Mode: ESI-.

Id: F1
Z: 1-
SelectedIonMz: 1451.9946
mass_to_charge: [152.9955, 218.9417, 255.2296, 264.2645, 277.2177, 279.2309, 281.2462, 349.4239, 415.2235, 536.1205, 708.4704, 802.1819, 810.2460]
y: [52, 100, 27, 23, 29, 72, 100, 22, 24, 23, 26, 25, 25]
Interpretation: Best ion formula, uncertain: C81H145O17P2-. A better scan would help confirm this. Elutes at 16.9 min.

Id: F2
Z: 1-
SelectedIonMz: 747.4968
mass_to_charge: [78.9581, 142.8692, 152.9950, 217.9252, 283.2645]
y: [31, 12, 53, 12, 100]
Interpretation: Ion C43H72O8P-, likely [M-H]- of C43H73O8P; structure open. Elutes at 18.6 min.

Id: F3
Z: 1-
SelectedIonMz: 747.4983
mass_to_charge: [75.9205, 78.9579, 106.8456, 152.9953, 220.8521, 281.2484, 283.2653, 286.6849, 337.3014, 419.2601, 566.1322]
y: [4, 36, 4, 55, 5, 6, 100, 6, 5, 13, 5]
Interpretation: Ion C43H72O8P-, likely [M-H]- of C43H73O8P; structure open. Class: Glycerophospholipids. (p = 0.84). Elutes at 15.9 min.
Assigned peaks: 419.2601 = C21H40O6P-; 283.2653 = C18H35O2-

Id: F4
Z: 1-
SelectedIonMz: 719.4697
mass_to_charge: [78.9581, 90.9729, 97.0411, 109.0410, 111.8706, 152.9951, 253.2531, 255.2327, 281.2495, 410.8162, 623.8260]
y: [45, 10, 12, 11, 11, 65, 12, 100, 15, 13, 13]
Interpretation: Small ions: 109.0410 C5H5N2O-, 97.0411 C4H5N2O-. No confident formula. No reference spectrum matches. Elutes at 17.9 min.

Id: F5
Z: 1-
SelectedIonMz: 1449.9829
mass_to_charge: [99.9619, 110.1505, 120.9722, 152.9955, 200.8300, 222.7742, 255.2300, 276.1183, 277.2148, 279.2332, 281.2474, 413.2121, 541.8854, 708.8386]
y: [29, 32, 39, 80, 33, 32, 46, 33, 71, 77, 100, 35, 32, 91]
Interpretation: Best ion formula, uncertain: C81H143O17P2-. Elutes at 17.0 min.

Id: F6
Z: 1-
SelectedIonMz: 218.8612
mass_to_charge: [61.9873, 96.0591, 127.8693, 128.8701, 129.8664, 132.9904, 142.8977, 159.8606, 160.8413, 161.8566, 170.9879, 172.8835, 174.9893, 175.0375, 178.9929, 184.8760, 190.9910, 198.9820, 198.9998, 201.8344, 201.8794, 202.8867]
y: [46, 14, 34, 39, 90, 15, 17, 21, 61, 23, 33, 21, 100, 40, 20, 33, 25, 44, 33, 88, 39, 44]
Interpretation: Reads as inorganic or metal-containing ion. (p = 0.80). Elutes at 19.8 min.

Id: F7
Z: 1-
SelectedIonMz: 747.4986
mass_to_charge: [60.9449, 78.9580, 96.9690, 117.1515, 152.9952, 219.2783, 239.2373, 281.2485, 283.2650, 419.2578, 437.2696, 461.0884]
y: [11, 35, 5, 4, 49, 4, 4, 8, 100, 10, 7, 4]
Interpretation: Ion C43H72O8P-, likely [M-H]- of C43H73O8P; structure open. Class: Glycerophospholipids. (p = 0.85). Elutes at 17.5 min.
Assigned peaks: 437.2696 = C21H42O7P-; 419.2578 = C21H40O6P-; 283.2650 = C18H35O2-

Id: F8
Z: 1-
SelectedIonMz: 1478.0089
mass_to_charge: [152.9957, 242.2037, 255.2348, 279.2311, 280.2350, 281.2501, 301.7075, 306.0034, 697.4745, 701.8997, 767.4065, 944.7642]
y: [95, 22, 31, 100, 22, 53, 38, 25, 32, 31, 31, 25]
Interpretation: Best ion formula, uncertain: C83H145O17P2-. The selected precursor is its M+2 isotope peak. Elutes at 15.9 min.

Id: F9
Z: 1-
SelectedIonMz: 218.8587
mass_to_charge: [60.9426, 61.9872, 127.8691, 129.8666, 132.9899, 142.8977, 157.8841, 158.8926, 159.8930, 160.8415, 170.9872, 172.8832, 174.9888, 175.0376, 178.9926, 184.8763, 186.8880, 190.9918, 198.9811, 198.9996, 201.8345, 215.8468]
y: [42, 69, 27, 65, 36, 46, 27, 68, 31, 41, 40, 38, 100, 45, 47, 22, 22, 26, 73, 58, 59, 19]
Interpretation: Reads as inorganic or metal-containing ion. (p = 0.65). Elutes at 18.2 min.

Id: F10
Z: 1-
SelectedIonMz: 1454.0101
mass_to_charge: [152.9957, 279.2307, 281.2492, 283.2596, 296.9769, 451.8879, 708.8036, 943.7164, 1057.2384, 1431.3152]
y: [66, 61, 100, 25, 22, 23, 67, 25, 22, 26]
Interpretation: Best ion formula, uncertain: C81H145O17P2-. The selected precursor is its M+2 isotope peak. Elutes at 16.1 min.

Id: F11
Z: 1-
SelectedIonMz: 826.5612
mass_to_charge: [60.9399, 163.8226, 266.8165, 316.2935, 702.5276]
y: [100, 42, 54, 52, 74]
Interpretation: Best ion formula, uncertain: C45H81NO10P-. Some main peaks are unassigned, so the spectrum may be mixed. Elutes at 18.8 min.

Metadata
Sample origin: Danio rerio
Mass spectrometer: Thermo Q Exactive HF-X Orbitrap
Genotype: tango2 mutant
Method: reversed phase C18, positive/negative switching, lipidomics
Material: muscle
Time: 4 weeks
This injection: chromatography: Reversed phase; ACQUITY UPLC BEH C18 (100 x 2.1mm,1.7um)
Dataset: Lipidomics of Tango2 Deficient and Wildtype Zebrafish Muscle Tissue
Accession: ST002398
